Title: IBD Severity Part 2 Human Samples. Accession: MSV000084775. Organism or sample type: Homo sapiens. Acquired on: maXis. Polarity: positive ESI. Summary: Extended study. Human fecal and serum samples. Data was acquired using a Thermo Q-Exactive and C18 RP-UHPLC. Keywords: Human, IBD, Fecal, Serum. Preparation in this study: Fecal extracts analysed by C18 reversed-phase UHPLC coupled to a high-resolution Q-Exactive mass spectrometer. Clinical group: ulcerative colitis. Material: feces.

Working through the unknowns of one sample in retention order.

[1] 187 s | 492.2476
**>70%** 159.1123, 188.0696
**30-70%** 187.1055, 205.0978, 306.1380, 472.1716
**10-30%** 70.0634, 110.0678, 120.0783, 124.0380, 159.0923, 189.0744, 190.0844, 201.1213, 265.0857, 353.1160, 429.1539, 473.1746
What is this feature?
Ion formula probably C23H34N5O7+. Confidence 0.57.
Ranked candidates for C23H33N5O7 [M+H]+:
- 0.06 CC(C)C(NC(=O)C(N)CO)C(=O)NC(CCO)C(=O)NC(Cc1c[nH]c2ccccc12)C(=O)O (in silico)
- 0.04 CC(C)C(NC(=O)C(N)CO)C(=O)NC(C(=O)NC(Cc1c[nH]c2ccccc12)C(=O)O)C(C)O (in silico)
- 0.90 not listed
Peak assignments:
- 306.1380: C10H20N5O6+
- 265.0857: C17H13O3+
- 201.1213: C9H17N2O3+
- 190.0844: C11H12NO2+
- 188.0696: C11H10NO2+
- 159.1123: C7H15N2O2+
- 124.0380: C6H6NO2+

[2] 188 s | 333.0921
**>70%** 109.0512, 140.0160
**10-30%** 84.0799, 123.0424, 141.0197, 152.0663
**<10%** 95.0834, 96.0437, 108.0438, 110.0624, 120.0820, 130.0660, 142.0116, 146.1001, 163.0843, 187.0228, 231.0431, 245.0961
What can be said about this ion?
Ion formula probably C16H17N2O4S+. Confidence 0.54.
Peak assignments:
- 142.0116: C5H4NO4+
- 140.0160: C6H6NOS+
- 123.0424: C7H7O2+
- 109.0512: C6H7NO+•
- 108.0438: C6H6NO+
- 96.0437: C5H6NO+
- 84.0799: C5H10N+

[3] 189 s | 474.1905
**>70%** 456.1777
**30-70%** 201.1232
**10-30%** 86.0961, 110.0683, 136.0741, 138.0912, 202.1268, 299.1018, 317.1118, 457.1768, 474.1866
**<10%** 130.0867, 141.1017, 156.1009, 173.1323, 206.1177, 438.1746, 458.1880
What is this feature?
Fragments with one fitting formula: 173.1323 C13H17+, 138.0912 C8H12NO+, 86.0961 C5H12N+.

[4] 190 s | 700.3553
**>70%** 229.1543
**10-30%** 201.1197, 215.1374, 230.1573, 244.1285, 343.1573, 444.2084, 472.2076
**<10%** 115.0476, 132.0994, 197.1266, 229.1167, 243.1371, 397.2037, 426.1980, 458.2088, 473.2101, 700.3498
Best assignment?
Unknown.

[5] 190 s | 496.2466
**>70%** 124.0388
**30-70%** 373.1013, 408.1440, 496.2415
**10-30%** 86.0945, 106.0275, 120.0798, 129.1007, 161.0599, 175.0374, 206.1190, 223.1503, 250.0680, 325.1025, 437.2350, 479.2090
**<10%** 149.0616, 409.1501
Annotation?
Fragments with one fitting formula: 120.0798 C8H10N+.

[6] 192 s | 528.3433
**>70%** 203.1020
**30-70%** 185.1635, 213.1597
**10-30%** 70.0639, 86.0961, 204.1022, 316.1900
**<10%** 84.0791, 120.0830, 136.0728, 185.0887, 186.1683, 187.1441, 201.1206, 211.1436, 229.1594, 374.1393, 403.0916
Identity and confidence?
Ion formula probably C25H46N5O7+. Confidence 0.77.
Ranked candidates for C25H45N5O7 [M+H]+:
- 0.11 CC(C)CC(NC(=O)C(N)C(C)C)C(=O)NC(CC(C)C)C(=O)N1CCCC1C(=O)NC(CO)C(=O)O
- 0.89 not listed
Peak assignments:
- 213.1597: C11H21N2O2+
- 211.1436: C11H19N2O2+
- 203.1020: C8H15N2O4+
- 187.1441: C9H19N2O2+
- 185.1635: C10H21N2O+
- 86.0961: C5H12N+
- 70.0639: C4H8N+

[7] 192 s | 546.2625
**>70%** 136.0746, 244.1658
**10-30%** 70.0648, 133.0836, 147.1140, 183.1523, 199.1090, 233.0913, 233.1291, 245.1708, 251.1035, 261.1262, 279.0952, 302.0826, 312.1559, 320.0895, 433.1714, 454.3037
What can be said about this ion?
Fragments with one fitting formula: 70.0648 C4H8N+.

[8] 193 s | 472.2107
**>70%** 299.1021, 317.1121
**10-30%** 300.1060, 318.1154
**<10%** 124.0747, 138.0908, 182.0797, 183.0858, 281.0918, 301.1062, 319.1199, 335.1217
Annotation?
Ion formula probably C24H30N3O7+. Confidence 0.51.
Peak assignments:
- 335.1217: C16H19N2O6+
- 317.1121: C16H17N2O5+
- 299.1021: C16H15N2O4+
- 281.0918: C16H13N2O3+
- 182.0797: C9H12NO3+
- 138.0908: C8H12NO+
- 124.0747: C7H10NO+

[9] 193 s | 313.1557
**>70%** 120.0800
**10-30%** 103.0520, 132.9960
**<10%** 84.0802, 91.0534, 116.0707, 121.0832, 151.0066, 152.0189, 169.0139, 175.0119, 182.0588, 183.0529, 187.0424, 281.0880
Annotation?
[M+H]+ of C18H20N2O3; probably Phe-Phe, NC(Cc1ccccc1)C(=O)NC(Cc1ccccc1)C(=O)O or a near isomer. Likely class: Carboxylic acids and derivatives. Confidence 0.86.
Ranked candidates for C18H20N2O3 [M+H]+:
- 0.86 Phe-Phe, NC(Cc1ccccc1)C(=O)NC(Cc1ccccc1)C(=O)O
- 0.14 not listed
Peak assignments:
- 120.0800: C8H10N+
- 116.0707: C5H10NO2+
- 91.0534: C7H7+

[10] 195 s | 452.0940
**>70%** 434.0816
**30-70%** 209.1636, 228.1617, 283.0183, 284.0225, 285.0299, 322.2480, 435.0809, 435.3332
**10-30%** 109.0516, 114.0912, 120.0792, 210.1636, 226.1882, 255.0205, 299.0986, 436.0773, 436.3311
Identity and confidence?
Fragments with one fitting formula: 114.0912 C6H12NO+.

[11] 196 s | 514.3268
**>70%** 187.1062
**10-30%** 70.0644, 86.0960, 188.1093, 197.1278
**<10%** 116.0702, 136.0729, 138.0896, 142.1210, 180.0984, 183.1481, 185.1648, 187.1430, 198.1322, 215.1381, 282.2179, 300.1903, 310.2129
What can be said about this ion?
Ion formula probably C24H44N5O7+. Confidence 0.67.
Peak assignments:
- 300.1903: C14H26N3O4+
- 215.1381: C10H19N2O3+
- 197.1278: C10H17N2O2+
- 187.1430: C9H19N2O2+
- 187.1062: C8H15N2O3+
- 142.1210: C8H16NO+
- 86.0960: C5H12N+
- 70.0644: C4H8N+

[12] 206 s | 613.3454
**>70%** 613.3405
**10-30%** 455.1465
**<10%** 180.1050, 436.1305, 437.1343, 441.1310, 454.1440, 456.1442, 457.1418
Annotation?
Composition C26H54NaO14+; not identified further. Another ion of the same compound would help confirm this.

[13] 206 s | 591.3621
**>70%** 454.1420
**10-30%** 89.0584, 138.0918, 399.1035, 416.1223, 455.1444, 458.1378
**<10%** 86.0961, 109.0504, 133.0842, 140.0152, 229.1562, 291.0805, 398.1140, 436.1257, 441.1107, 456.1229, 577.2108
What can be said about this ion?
Composition C26H55O14+; not identified further. This scan alone may not settle the call. Some main peaks are unassigned, so the spectrum may be mixed.

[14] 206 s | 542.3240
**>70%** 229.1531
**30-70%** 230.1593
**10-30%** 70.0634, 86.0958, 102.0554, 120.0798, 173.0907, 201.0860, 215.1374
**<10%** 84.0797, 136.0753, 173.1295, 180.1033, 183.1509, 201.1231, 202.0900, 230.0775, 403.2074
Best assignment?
Ion C25H44N5O8+, likely [M+H]+ of C25H43N5O8; structure open. Confidence 0.90.
Peak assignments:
- 229.1531: C11H21N2O3+
- 215.1374: C10H19N2O3+
- 201.1231: C9H17N2O3+
- 201.0860: C8H13N2O4+
- 173.0907: C7H13N2O3+
- 136.0753: C8H10NO+
- 120.0798: C8H10N+
- 102.0554: C4H8NO2+
- 86.0958: C5H12N+
- 84.0797: C5H10N+

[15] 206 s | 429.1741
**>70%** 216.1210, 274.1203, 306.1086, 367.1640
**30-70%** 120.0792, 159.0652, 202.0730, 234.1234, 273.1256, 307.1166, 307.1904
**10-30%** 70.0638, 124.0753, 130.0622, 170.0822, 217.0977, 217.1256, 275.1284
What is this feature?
Fragments with one fitting formula: 124.0753 C7H10NO+, 70.0638 C4H8N+.

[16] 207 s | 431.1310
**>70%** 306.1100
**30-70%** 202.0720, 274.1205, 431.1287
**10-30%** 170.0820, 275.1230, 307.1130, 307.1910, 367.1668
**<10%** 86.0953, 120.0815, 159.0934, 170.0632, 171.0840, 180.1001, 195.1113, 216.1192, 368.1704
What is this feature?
Ion formula probably C22H19N6O2S+. Confidence 0.57.
Ranked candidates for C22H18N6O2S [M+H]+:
- 0.16 O=S(=O)(Nc1ccccn1)c1ccc(N=Nc2ccc(Nc3ccncc3)cc2)cc1 (in silico)
- 0.84 not listed
Peak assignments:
- 431.1287: precursor
- 367.1668: C22H19N6+ (O2S lost)
- 306.1100: C17H14N4O2+•
- 274.1205: C19H16NO+
- 202.0720: C9H8N5O+
- 170.0820: C11H10N2+•
- 170.0632: C8H12NOS+

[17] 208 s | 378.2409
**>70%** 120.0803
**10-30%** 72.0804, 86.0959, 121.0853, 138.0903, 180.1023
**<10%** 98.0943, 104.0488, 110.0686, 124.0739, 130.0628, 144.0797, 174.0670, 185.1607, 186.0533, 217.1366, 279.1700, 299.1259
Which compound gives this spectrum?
Ion C20H32N3O4+, likely [M+H]+ of C20H31N3O4; structure open. Confidence 0.96.
Ranked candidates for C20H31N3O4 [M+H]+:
- 0.05 Val-Phe-Ile, CCC(C)C(NC(=O)C(Cc1ccccc1)NC(=O)C(N)C(C)C)C(=O)O
- 0.04 Phe-Val-Ile, CCC(C)C(NC(=O)C(NC(=O)C(N)Cc1ccccc1)C(C)C)C(=O)O
- 0.04 Val-Phe-Leu, CC(C)CC(NC(=O)C(Cc1ccccc1)NC(=O)C(N)C(C)C)C(=O)O
- 0.04 Phe-Val-Leu, CC(C)CC(NC(=O)C(NC(=O)C(N)Cc1ccccc1)C(C)C)C(=O)O
- 0.04 Leu-Val-Phe, CC(C)CC(N)C(=O)NC(C(=O)NC(Cc1ccccc1)C(=O)O)C(C)C
- 0.79 not listed
Peak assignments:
- 279.1700: C15H23N2O3+ (C5H9NO lost)
- 186.0533: C11H8NO2+
- 144.0797: C10H10N+
- 138.0903: C8H12NO+
- 124.0739: C7H10NO+
- 120.0803: C8H10N+
- 104.0488: C7H6N+
- 86.0959: C5H12N+
- 72.0804: C4H10N+

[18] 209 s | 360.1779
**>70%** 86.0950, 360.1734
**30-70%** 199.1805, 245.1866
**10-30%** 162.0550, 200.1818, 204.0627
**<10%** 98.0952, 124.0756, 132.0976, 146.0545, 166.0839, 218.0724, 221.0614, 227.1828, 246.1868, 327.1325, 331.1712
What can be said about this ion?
Fragments with one fitting formula: 124.0756 C7H10NO+, 98.0952 C6H12N+, 86.0950 C5H12N+.

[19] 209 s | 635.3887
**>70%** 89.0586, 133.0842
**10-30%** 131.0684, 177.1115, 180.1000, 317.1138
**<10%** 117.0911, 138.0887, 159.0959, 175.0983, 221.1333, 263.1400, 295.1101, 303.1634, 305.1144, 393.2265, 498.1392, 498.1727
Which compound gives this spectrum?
Likely HO-PEG14-OH, OCCOCCOCCOCCOCCOCCOCCOCCOCCOCCOCCOCCOCCOCCO (C28H58O15, [M+H]+). Likely class: Organooxygen compounds. Confidence 0.85.
Ranked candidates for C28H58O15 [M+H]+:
- 0.85 HO-PEG14-OH, OCCOCCOCCOCCOCCOCCOCCOCCOCCOCCOCCOCCOCCOCCO
- 0.15 not listed
Peak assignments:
- 305.1144: C20H17O3+
- 263.1400: C19H19O+
- 177.1115: C8H17O4+ (*CCOCCOCCOCCO)
- 133.0842: C6H13O3+ (*CCOCCOCCO)
- 131.0684: C6H11O3+
- 117.0911: C6H13O2+
- 89.0586: C4H9O2+ (*CCOCCO)

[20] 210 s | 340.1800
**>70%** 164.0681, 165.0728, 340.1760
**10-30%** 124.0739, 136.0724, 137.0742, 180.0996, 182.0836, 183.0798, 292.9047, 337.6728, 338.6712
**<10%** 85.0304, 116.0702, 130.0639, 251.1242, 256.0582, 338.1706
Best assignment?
Formula candidates: C14H30NO6S+, score 0.10. Fragments with one fitting formula: 130.0639 C9H8N+, 116.0702 C5H10NO2+.

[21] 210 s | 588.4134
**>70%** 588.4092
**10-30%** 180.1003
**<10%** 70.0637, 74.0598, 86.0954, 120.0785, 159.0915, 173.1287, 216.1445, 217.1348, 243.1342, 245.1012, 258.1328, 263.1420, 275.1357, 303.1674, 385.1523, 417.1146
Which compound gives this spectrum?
Fragments with one fitting formula: 86.0954 C5H12N+, 74.0598 C3H8NO+, 70.0637 C4H8N+.

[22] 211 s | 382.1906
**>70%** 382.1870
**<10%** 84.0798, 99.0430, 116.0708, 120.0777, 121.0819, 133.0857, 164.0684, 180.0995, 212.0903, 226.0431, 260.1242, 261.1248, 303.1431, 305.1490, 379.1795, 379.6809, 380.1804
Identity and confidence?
Fragments with one fitting formula: 133.0857 C6H13O3+, 116.0708 C5H10NO2+, 84.0798 C5H10N+.

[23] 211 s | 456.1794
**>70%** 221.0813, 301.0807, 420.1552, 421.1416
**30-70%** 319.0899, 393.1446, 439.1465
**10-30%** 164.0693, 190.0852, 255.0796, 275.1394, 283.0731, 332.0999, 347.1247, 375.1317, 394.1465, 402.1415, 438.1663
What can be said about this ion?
Neutral losses: NH3 to 439.1465, 2 H2O to 420.1552, 3 H2O to 402.1415.

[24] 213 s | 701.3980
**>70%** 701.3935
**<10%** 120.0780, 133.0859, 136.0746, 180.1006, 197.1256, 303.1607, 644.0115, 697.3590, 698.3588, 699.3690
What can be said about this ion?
Composition C30H62NaO16+; not identified further. Another ion of the same compound would help confirm this.

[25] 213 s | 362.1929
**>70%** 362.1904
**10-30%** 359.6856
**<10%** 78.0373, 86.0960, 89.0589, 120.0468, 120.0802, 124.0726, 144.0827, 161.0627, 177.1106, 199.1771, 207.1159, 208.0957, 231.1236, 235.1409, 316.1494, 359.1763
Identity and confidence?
Fragments with one fitting formula: 120.0802 C8H10N+, 89.0589 C4H9O2+, 86.0960 C5H12N+.
